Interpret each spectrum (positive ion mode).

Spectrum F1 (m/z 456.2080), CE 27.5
less abundant: 69.0344 [C4H5O+]	81.0342 [C5H5O+]	87.0085 [C3H3O3+]	95.0862 [C7H11+]	97.0291 [C5H5O2+]	105.0189 [C3H5O4+]	109.0290 [C6H5O2+]	113.0966 [C7H13O+]	145.0497 [C6H9O4+]	231.0506 [C9H11O7+]
abundant: 85.0292 [C4H5O2+]	127.0393 [C6H7O3+]	131.1070 [C7H15O2+]	191.1280 [C9H19O4+]
Interpretation: C18H34NO12+; most likely C18H30O12 as [M+NH4]+. No structure assigned. Estimated probability 0.83.

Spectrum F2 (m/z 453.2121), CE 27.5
low abundance: 67.0551 [C5H7+]	79.0551 [C6H7+]	81.0343 [C5H5O+]	93.0704 [C7H9+]	95.0863 [C7H11+]	97.0655 [C6H9O+]	107.0860 [C8H11+]	123.1172 [C9H15+]	151.1119 [C10H15O+]	177.0551 [C10H9O3+]	201.0914 [C13H13O2+]
less abundant: 81.0707 [C6H9+]
abundant: 141.0548 [C7H9O3+]	153.0549 [C8H9O3+]
Interpretation: Ion formula probably C23H33O9+. Estimated probability 0.61.

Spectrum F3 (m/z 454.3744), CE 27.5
low abundance: 73.0656 [C4H9O+]	130.0863	155.1798 [C11H23+]	199.2061 [C13H27O+]	243.2325 [C15H31O2+]	287.2587
less abundant: 57.0708 [C4H9+]	71.0864 [C5H11+]	85.1019 [C6H13+]	133.0862 [C6H13O3+]	177.1127 [C8H17O4+]	283.1755 [C12H27O7+]	437.3481 [C23H49O7+ (loss of NH3)]
abundant: 89.0604 [C4H9O2+]
Interpretation: Tentatively CCCCCCCCCCCOCCOCCOCCOCCOCCOCCO or a related isomer (C23H48O7, [M+NH4]+). Likely class: Organooxygen compounds. Estimated probability 0.66.
Structure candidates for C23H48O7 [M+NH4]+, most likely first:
  0.66 CCCCCCCCCCCOCCOCCOCCOCCOCCOCCO
  0.34 something else

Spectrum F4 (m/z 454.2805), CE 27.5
low abundance: 69.0344 [C4H5O+]	70.0660 [C4H8N+]	81.0706 [C6H9+]	97.0290 [C5H5O2+]	105.0704 [C8H9+]	236.1647 [C14H22NO2+]	243.1748 [C17H23O+]	261.1852 [C17H25O2+]	274.2179 [C18H28NO+]	292.2275 [C18H30NO2+]
less abundant: 84.0816 [C5H10N+]	85.0292 [C4H5O2+]	161.0964 [C11H13O+]
abundant: 454.2805 [precursor]
Interpretation: Ion formula probably C24H40NO7+. Estimated probability 0.82.

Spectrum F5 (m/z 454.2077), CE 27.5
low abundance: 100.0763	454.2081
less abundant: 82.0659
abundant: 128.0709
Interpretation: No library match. Tentative formulas, best first: C22H32NO9+ (score 0.84, explains 86%). Low-mass fragments fit 128.0709 C6H10NO2+, 100.0763 C5H10NO+, 82.0659 C5H8N+.

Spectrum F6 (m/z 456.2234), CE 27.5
less abundant: 55.0552 [C4H7+]	79.0550 [C6H7+]	85.0293 [C4H5O2+]	97.0653 [C6H9O+]
abundant: 67.0551 [C5H7+]	70.0660 [C4H8N+]	72.0816 [C4H10N+]	95.0499 [C6H7O+]	105.0703 [C8H9+]	107.0862 [C8H11+]	146.0601 [C9H8NO+]	174.0551 [C10H8NO2+]	193.0497 [C10H9O4+]	394.2756
Interpretation: Ion formula probably C22H34NO9+. Estimated probability 0.59.

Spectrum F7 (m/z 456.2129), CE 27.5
low abundance: 92.0501 [C6H6N+]	158.0966	336.1710 [C20H22N3O2+]
less abundant: 186.0916 [C12H12NO+]	294.1600 [C18H20N3O+]
abundant: 120.0447 [C7H6NO+]	144.0809 [C10H10N+]
Interpretation: Ion formula probably C24H30N3O6+. Estimated probability 0.55.

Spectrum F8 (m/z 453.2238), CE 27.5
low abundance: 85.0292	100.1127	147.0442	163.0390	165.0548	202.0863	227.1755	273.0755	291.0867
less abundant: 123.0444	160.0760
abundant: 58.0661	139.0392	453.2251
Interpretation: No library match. No confident formula. Low-mass fragments fit 139.0392 C7H7O3+, 123.0444 C7H7O2+, 100.1127 C6H14N+, 85.0292 C4H5O2+.

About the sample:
Study organism: Zanthoxylum armatum
Acquired on: Q Exactive
Data set: Reference metabolome of Zanthoxylum armatum, several tissues, redundant spectra removed
